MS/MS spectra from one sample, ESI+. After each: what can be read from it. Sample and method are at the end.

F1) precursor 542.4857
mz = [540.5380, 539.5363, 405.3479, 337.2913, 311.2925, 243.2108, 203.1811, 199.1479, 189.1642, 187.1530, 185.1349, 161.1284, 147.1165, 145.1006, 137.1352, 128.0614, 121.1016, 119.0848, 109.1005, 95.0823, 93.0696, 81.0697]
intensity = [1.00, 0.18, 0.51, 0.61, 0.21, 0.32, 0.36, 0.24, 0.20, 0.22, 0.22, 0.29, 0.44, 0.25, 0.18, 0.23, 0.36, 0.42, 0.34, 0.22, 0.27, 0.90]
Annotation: Unknown. Eluted at 8.6 min.

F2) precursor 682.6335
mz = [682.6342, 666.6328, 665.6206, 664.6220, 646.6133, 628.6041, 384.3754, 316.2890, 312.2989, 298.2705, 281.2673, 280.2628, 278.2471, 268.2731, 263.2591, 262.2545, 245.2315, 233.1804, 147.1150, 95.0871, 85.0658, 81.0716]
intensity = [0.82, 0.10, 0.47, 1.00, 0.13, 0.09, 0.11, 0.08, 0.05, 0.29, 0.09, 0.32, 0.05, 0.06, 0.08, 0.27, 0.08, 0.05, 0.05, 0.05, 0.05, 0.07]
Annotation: C42H84NO5+; most likely C42H83NO5 as [M+H]+. No structure assigned. Likely class: Sphingolipids. This scan alone may not settle the call. Confidence 0.93. Eluted at 8.6 min.
Assigned peaks: 278.2471 = C18H32NO+; 280.2628 = C18H34NO+; 628.6041 = C42H78NO2+; 646.6133 = C42H80NO3+; 664.6220 = C42H82NO4+; 682.6342 = C42H84NO5+ precursor

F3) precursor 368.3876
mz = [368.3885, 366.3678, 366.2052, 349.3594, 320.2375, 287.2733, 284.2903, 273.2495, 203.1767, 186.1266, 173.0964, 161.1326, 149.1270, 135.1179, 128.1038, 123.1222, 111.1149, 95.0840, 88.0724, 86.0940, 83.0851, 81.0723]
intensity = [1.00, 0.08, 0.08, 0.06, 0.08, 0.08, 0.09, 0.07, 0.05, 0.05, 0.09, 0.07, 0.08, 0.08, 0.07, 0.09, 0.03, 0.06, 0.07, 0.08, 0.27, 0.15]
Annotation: No confident match or formula. Eluted at 8.7 min.

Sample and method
Mass spectrometer: maXis
Sample: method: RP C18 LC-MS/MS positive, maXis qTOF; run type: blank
Project: AMG 500 antibiotics 09222016
